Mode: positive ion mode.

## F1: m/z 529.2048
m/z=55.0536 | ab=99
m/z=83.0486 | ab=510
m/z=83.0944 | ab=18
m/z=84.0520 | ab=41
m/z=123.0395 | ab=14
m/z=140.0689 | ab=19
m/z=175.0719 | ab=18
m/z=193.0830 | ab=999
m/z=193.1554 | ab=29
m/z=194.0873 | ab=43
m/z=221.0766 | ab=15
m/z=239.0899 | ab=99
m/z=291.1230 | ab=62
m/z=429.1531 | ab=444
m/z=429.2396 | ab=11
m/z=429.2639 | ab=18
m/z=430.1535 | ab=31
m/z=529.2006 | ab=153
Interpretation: Likely Neohelmanthicin A, CC=C(C)C(=O)OC(c1cc(OC)c2c(c1)OCO2)C(C)OC(=O)C(C)(O)C(C)OC(=O)C(C)=CC (C26H34O10, [M+Na]+). Likely class: Benzodioxoles. Retention 3.2 min.
Candidates for C26H34O10 [M+Na]+, with the chance of each: Neohelmanthicin A, CC=C(C)C(=O)OC(c1cc(OC)c2c(c1)OCO2)C(C)OC(=O)C(C)(O)C(C)OC(=O)C(C)=CC 0.73; CC=C(C)C(=O)OC(c1cc(OC)c2c(c1)OCO2)C(C)OC(=O)C(C)(OC(=O)C(C)=CC)C(C)O 0.03; other 0.24
Peaks: m/z 55.0536 C4H7+ (*C(C)=CC); m/z 83.0486 C5H7O+ (*C(=O)C(C)=CC); m/z 193.0830 C9H14NaO3+; m/z 291.1230 C16H19O5+ (*C(C)C(OC(=O)C(C)=CC)c1cc(OC)c2c(c1)OCO2); m/z 529.2006 C26H34NaO10+ (precursor)

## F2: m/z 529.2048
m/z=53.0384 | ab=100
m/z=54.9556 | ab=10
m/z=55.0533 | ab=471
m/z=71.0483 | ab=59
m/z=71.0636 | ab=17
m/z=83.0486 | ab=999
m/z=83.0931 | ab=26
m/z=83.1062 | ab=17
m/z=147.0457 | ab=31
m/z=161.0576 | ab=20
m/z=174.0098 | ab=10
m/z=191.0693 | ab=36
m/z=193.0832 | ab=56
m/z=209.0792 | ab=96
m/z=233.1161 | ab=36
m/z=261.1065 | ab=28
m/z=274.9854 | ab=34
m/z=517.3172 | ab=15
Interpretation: [M+Na]+ of C26H34O10; best candidate, uncertain: Neohelmanthicin A, CC=C(C)C(=O)OC(c1cc(OC)c2c(c1)OCO2)C(C)OC(=O)C(C)(O)C(C)OC(=O)C(C)=CC. Retention 3.2 min.
Candidates for C26H34O10 [M+Na]+, with the chance of each: Neohelmanthicin A, CC=C(C)C(=O)OC(c1cc(OC)c2c(c1)OCO2)C(C)OC(=O)C(C)(O)C(C)OC(=O)C(C)=CC 0.58; other 0.42
Peaks: m/z 53.0384 C4H5+; m/z 55.0533 C4H7+; m/z 71.0483 C4H7O+; m/z 83.0486 C5H7O+; m/z 193.0832 C9H14NaO3+

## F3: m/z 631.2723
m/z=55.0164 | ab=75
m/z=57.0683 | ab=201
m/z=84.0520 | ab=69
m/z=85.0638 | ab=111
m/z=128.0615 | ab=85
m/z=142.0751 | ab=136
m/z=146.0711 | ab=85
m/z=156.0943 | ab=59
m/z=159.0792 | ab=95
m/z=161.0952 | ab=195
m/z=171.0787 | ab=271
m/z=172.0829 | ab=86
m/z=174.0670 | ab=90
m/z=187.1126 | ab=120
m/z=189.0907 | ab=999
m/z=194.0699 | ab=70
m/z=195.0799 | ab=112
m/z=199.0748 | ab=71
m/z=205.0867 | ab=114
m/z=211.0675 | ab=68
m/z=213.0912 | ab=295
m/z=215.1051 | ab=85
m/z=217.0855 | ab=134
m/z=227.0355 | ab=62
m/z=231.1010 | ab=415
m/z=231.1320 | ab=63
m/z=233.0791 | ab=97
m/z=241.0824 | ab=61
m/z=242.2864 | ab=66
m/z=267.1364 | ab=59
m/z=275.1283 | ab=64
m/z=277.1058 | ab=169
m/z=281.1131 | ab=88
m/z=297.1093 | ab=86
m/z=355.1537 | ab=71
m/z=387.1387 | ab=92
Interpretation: Tentative composition C31H44NaO12+. A better scan would help confirm this. Retention 3.2 min.
Peaks: m/z 55.0164 CH4NaO+; m/z 85.0638 C5H9O+; m/z 159.0792 C11H11O+; m/z 161.0952 C11H13O+; m/z 189.0907 C12H13O2+; m/z 195.0799 C14H11O+; m/z 199.0748 C13H11O2+; m/z 205.0867 C12H13O3+; m/z 213.0912 C14H13O2+; m/z 217.0855 C13H13O3+; m/z 231.1010 C14H15O3+; m/z 241.0824 C13H14NaO3+; m/z 275.1283 C16H19O4+; m/z 281.1131 C16H18NaO3+; m/z 355.1537 C21H23O5+; m/z 387.1387 C19H24NaO7+

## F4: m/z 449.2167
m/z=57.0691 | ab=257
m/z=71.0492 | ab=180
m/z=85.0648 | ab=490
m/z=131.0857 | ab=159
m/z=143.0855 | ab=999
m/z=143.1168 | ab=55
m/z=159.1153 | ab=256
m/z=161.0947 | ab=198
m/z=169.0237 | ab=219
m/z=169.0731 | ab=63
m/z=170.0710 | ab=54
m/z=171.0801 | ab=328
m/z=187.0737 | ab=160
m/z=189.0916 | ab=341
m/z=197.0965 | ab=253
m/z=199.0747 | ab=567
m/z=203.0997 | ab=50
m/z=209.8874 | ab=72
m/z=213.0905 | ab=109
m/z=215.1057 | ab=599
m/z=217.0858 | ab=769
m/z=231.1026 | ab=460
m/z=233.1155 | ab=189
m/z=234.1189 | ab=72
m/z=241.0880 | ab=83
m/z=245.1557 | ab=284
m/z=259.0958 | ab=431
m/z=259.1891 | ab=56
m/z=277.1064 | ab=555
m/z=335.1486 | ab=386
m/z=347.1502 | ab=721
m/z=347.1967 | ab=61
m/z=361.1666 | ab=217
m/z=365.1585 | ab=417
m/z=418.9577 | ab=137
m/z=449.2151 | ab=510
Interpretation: Probably not a sample metabolite as such: calcium adduct ion, CaC18H37N2O8+. Retention 3.2 min.

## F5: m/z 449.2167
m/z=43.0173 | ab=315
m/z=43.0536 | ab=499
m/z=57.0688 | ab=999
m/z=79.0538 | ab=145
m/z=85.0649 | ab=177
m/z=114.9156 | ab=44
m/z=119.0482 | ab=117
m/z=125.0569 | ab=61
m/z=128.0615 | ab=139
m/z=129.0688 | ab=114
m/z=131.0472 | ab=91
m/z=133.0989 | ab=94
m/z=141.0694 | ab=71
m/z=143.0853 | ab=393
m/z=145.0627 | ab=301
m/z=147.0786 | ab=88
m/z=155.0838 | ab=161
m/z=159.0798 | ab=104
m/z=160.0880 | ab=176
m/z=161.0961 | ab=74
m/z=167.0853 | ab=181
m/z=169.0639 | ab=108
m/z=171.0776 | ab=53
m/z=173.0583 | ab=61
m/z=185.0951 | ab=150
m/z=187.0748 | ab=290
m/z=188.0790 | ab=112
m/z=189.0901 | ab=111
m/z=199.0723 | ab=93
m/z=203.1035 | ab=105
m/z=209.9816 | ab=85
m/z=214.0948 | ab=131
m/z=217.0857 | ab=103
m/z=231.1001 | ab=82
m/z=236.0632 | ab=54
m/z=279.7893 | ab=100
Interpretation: Tentative composition C24H33O8+. Retention 3.2 min.
Peaks: m/z 43.0173 C2H3O+; m/z 43.0536 C3H7+; m/z 57.0688 C4H9+; m/z 79.0538 C6H7+; m/z 85.0649 C5H9O+; m/z 119.0482 C8H7O+; m/z 128.0615 C10H8+•; m/z 129.0688 C10H9+; m/z 141.0694 C11H9+; m/z 143.0853 C11H11+; m/z 155.0838 C12H11+; m/z 159.0798 C11H11O+; m/z 160.0880 C11H12O+•; m/z 161.0961 C11H13O+; m/z 167.0853 C13H11+; m/z 169.0639 C12H9O+; m/z 173.0583 C11H9O2+; m/z 185.0951 C13H13O+; m/z 187.0748 C12H11O2+; m/z 189.0901 C12H13O2+; m/z 217.0857 C13H13O3+; m/z 231.1001 C14H15O3+

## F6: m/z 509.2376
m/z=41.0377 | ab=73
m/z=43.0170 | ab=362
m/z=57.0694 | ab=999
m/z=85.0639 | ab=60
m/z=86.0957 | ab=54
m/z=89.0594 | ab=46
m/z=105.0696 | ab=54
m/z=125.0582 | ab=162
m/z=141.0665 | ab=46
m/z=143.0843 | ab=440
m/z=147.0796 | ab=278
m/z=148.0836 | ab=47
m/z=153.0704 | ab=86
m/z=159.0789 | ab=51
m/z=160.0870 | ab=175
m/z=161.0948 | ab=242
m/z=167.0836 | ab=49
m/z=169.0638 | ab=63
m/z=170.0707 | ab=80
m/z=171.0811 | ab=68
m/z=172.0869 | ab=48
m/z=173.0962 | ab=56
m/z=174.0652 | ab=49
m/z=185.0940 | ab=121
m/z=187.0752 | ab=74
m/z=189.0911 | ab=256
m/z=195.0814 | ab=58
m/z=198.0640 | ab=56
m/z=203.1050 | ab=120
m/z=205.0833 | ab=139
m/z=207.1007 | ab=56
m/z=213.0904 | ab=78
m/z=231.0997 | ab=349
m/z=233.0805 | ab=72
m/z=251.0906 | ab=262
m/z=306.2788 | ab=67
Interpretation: C26H37O10+; most likely C26H36O10 as [M+H]+. No structure assigned. Retention 3.2 min.
Peaks: m/z 41.0377 C3H5+; m/z 43.0170 C2H3O+; m/z 57.0694 C4H9+; m/z 85.0639 C5H9O+; m/z 89.0594 C4H9O2+; m/z 105.0696 C8H9+; m/z 125.0582 C7H9O2+; m/z 143.0843 C11H11+; m/z 147.0796 C10H11O+; m/z 153.0704 C12H9+; m/z 159.0789 C11H11O+; m/z 160.0870 C11H12O+•; m/z 161.0948 C11H13O+; m/z 169.0638 C12H9O+; m/z 171.0811 C12H11O+; m/z 173.0962 C12H13O+; m/z 187.0752 C12H11O2+; m/z 189.0911 C12H13O2+; m/z 203.1050 C13H15O2+; m/z 207.1007 C12H15O3+; m/z 213.0904 C14H13O2+; m/z 231.0997 C14H15O3+; m/z 233.0805 C13H13O4+; m/z 251.0906 C13H15O5+

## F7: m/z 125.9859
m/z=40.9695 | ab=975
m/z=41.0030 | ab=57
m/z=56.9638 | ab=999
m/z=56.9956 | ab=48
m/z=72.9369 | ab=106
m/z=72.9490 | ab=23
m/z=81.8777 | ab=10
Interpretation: Reads as inorganic or metal-containing ion. Retention 3.2 min.

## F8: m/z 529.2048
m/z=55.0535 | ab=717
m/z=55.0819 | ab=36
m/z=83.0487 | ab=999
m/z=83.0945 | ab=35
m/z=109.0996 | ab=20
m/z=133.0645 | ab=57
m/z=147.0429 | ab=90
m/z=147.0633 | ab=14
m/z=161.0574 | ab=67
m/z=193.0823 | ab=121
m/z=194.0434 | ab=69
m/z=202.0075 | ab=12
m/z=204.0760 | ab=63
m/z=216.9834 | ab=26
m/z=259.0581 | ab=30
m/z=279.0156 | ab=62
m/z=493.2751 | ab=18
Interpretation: [M+Na]+ of C26H34O10; best candidate, uncertain: Neohelmanthicin A, CC=C(C)C(=O)OC(c1cc(OC)c2c(c1)OCO2)C(C)OC(=O)C(C)(O)C(C)OC(=O)C(C)=CC. Retention 3.2 min.
Candidates for C26H34O10 [M+Na]+, with the chance of each: Neohelmanthicin A, CC=C(C)C(=O)OC(c1cc(OC)c2c(c1)OCO2)C(C)OC(=O)C(C)(O)C(C)OC(=O)C(C)=CC 0.58; other 0.42
Peaks: m/z 55.0535 C4H7+; m/z 83.0487 C5H7O+; m/z 133.0645 C9H9O+; m/z 147.0429 C9H7O2+; m/z 161.0574 C8H10NaO2+; m/z 193.0823 C9H14NaO3+

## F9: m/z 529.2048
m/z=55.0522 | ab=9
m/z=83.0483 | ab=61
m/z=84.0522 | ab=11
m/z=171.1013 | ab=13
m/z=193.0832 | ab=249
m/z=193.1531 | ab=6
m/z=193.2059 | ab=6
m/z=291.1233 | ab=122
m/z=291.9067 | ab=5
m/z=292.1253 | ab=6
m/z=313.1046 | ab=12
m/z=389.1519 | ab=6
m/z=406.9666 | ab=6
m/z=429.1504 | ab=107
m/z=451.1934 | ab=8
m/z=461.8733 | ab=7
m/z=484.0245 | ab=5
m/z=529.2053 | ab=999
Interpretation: Likely Neohelmanthicin A, CC=C(C)C(=O)OC(c1cc(OC)c2c(c1)OCO2)C(C)OC(=O)C(C)(O)C(C)OC(=O)C(C)=CC (C26H34O10, [M+Na]+). Likely class: Benzodioxoles. Retention 3.2 min.
Candidates for C26H34O10 [M+Na]+, with the chance of each: Neohelmanthicin A, CC=C(C)C(=O)OC(c1cc(OC)c2c(c1)OCO2)C(C)OC(=O)C(C)(O)C(C)OC(=O)C(C)=CC 0.71; CC=C(C)C(=O)OC(c1cc(OC)c2c(c1)OCO2)C(C)OC(=O)C(C)(OC(=O)C(C)=CC)C(C)O 0.03; other 0.26
Peaks: m/z 83.0483 C5H7O+ (*C(=O)C(C)=CC); m/z 171.1013 C9H15O3+ (*C(C)(O)C(C)OC(=O)C(C)=CC); m/z 193.0832 C9H14NaO3+; m/z 291.1233 C16H19O5+ (*C(C)C(OC(=O)C(C)=CC)c1cc(OC)c2c(c1)OCO2); m/z 529.2053 C26H34NaO10+ (precursor)

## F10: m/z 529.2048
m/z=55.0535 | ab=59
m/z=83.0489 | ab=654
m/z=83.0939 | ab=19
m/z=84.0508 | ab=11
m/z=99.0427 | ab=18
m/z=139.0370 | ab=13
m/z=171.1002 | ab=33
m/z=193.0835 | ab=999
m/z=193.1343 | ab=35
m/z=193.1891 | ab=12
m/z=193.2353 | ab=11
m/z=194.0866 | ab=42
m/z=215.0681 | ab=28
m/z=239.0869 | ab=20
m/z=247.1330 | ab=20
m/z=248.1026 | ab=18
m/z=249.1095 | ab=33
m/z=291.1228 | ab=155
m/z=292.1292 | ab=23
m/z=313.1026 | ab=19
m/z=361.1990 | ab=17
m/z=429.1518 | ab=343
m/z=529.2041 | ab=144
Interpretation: Likely Neohelmanthicin A, CC=C(C)C(=O)OC(c1cc(OC)c2c(c1)OCO2)C(C)OC(=O)C(C)(O)C(C)OC(=O)C(C)=CC (C26H34O10, [M+Na]+). Likely class: Benzodioxoles. Retention 3.2 min.
Candidates for C26H34O10 [M+Na]+, with the chance of each: Neohelmanthicin A, CC=C(C)C(=O)OC(c1cc(OC)c2c(c1)OCO2)C(C)OC(=O)C(C)(O)C(C)OC(=O)C(C)=CC 0.72; CC=C(C)C(=O)OC(c1cc(OC)c2c(c1)OCO2)C(C)OC(=O)C(C)(OC(=O)C(C)=CC)C(C)O 0.03; other 0.25
Peaks: m/z 55.0535 C4H7+ (*C(C)=CC); m/z 83.0489 C5H7O+ (*C(=O)C(C)=CC); m/z 193.0835 C9H14NaO3+; m/z 291.1228 C16H19O5+ (*C(C)C(OC(=O)C(C)=CC)c1cc(OC)c2c(c1)OCO2); m/z 529.2041 C26H34NaO10+ (precursor)

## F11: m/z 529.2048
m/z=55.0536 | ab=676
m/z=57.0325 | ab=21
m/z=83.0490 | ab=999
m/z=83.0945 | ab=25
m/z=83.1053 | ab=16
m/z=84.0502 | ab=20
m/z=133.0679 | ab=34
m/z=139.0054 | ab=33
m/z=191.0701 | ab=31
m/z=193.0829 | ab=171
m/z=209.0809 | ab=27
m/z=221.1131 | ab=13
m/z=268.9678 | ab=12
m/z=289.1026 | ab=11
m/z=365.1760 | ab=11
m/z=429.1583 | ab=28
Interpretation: [M+Na]+ of C26H34O10; best candidate, uncertain: Neohelmanthicin A, CC=C(C)C(=O)OC(c1cc(OC)c2c(c1)OCO2)C(C)OC(=O)C(C)(O)C(C)OC(=O)C(C)=CC. Retention 3.2 min.
Candidates for C26H34O10 [M+Na]+, with the chance of each: Neohelmanthicin A, CC=C(C)C(=O)OC(c1cc(OC)c2c(c1)OCO2)C(C)OC(=O)C(C)(O)C(C)OC(=O)C(C)=CC 0.60; other 0.40
Peaks: m/z 55.0536 C4H7+; m/z 83.0490 C5H7O+; m/z 193.0829 C9H14NaO3+

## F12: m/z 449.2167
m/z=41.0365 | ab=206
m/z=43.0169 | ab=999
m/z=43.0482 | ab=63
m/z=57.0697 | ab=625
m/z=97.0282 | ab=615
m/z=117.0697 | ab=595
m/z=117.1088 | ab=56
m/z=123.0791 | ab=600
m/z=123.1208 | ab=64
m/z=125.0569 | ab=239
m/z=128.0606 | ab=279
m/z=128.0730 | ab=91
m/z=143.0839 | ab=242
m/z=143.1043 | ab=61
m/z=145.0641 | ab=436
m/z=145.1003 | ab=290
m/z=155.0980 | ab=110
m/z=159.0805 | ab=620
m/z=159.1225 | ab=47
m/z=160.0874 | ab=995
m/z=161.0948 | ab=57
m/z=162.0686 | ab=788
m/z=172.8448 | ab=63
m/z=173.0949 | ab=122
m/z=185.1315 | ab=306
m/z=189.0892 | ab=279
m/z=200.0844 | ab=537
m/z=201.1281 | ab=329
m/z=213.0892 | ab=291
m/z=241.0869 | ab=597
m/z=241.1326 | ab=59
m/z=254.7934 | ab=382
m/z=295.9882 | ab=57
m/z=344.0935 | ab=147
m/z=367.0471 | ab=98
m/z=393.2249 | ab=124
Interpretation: Tentative composition C24H33O8+. Retention 3.3 min.
Candidates for C24H32O8 [M+H]+, with the chance of each: 17beta-estradiol 17-O-(beta-glucuronate), CC12CCC3c4ccc(O)cc4CCC3C1CCC2OC1OC(C(=O)O)C(O)C(O)C1O 0.10; other 0.90
Peaks: m/z 43.0169 C2H3O+; m/z 57.0697 C4H9+; m/z 97.0282 C5H5O2+; m/z 117.0697 C9H9+; m/z 123.0791 C8H11O+; m/z 128.0606 C10H8+•; m/z 143.0839 C11H11+; m/z 145.0641 C10H9O+; m/z 145.1003 C11H13+; m/z 159.0805 C11H11O+; m/z 160.0874 C11H12O+•; m/z 161.0948 C11H13O+; m/z 173.0949 C12H13O+; m/z 185.1315 C14H17+; m/z 189.0892 C12H13O2+; m/z 201.1281 C14H17O+; m/z 213.0892 C14H13O2+; m/z 241.0869 C15H13O3+; m/z 393.2249 C22H33O6+ (C2O2 lost)

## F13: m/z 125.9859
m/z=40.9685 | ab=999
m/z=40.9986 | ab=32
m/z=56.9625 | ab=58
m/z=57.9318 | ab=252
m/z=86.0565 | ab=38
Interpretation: Reads as inorganic or metal-containing ion. Retention 3.3 min.

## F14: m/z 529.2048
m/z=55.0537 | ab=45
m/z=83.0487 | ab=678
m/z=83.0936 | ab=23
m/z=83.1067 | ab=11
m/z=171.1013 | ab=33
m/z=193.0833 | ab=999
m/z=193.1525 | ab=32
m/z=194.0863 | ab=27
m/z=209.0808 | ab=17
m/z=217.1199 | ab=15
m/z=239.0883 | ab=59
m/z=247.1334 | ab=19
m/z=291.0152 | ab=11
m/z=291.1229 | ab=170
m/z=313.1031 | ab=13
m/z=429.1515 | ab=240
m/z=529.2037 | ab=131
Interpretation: Likely Neohelmanthicin A, CC=C(C)C(=O)OC(c1cc(OC)c2c(c1)OCO2)C(C)OC(=O)C(C)(O)C(C)OC(=O)C(C)=CC (C26H34O10, [M+Na]+). Likely class: Benzodioxoles. Retention 3.3 min.
Candidates for C26H34O10 [M+Na]+, with the chance of each: Neohelmanthicin A, CC=C(C)C(=O)OC(c1cc(OC)c2c(c1)OCO2)C(C)OC(=O)C(C)(O)C(C)OC(=O)C(C)=CC 0.73; CC=C(C)C(=O)OC(c1cc(OC)c2c(c1)OCO2)C(C)OC(=O)C(C)(OC(=O)C(C)=CC)C(C)O 0.03; other 0.24
Peaks: m/z 55.0537 C4H7+ (*C(C)=CC); m/z 83.0487 C5H7O+ (*C(=O)C(C)=CC); m/z 193.0833 C9H14NaO3+; m/z 239.0883 C10H16NaO5+; m/z 291.1229 C16H19O5+ (*C(C)C(OC(=O)C(C)=CC)c1cc(OC)c2c(c1)OCO2); m/z 529.2037 C26H34NaO10+ (precursor)

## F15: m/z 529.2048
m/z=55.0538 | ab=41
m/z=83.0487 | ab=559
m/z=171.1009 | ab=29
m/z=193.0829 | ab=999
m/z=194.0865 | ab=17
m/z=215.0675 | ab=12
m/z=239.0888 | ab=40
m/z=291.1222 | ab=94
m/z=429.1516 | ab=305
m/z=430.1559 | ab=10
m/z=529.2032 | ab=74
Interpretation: Likely Neohelmanthicin A, CC=C(C)C(=O)OC(c1cc(OC)c2c(c1)OCO2)C(C)OC(=O)C(C)(O)C(C)OC(=O)C(C)=CC (C26H34O10, [M+Na]+). Likely class: Benzodioxoles. Retention 3.3 min.
Candidates for C26H34O10 [M+Na]+, with the chance of each: Neohelmanthicin A, CC=C(C)C(=O)OC(c1cc(OC)c2c(c1)OCO2)C(C)OC(=O)C(C)(O)C(C)OC(=O)C(C)=CC 0.73; CC=C(C)C(=O)OC(c1cc(OC)c2c(c1)OCO2)C(C)OC(=O)C(C)(OC(=O)C(C)=CC)C(C)O 0.03; other 0.24
Peaks: m/z 55.0538 C4H7+ (*C(C)=CC); m/z 83.0487 C5H7O+ (*C(=O)C(C)=CC); m/z 193.0829 C9H14NaO3+; m/z 291.1222 C16H19O5+ (*C(C)C(OC(=O)C(C)=CC)c1cc(OC)c2c(c1)OCO2); m/z 529.2032 C26H34NaO10+ (precursor)

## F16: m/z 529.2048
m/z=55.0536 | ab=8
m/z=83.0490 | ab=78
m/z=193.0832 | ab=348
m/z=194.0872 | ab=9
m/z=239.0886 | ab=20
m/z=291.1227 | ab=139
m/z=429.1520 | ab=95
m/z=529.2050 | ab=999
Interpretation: Likely Neohelmanthicin A, CC=C(C)C(=O)OC(c1cc(OC)c2c(c1)OCO2)C(C)OC(=O)C(C)(O)C(C)OC(=O)C(C)=CC (C26H34O10, [M+Na]+). Likely class: Benzodioxoles. Retention 3.4 min.
Candidates for C26H34O10 [M+Na]+, with the chance of each: Neohelmanthicin A, CC=C(C)C(=O)OC(c1cc(OC)c2c(c1)OCO2)C(C)OC(=O)C(C)(O)C(C)OC(=O)C(C)=CC 0.73; CC=C(C)C(=O)OC(c1cc(OC)c2c(c1)OCO2)C(C)OC(=O)C(C)(OC(=O)C(C)=CC)C(C)O 0.03; other 0.24
Peaks: m/z 83.0490 C5H7O+ (*C(=O)C(C)=CC); m/z 193.0832 C9H14NaO3+; m/z 239.0886 C10H16NaO5+; m/z 291.1227 C16H19O5+ (*C(C)C(OC(=O)C(C)=CC)c1cc(OC)c2c(c1)OCO2); m/z 529.2050 C26H34NaO10+ (precursor)

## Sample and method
Source: Thapsia garganica
Preparation in this study: Tissues snap frozen, stored at -20C, extracted and analysed by LC-MS on an Agilent 6545 Q-TOF.
Title: Thapsia Chemical Defense
Tags: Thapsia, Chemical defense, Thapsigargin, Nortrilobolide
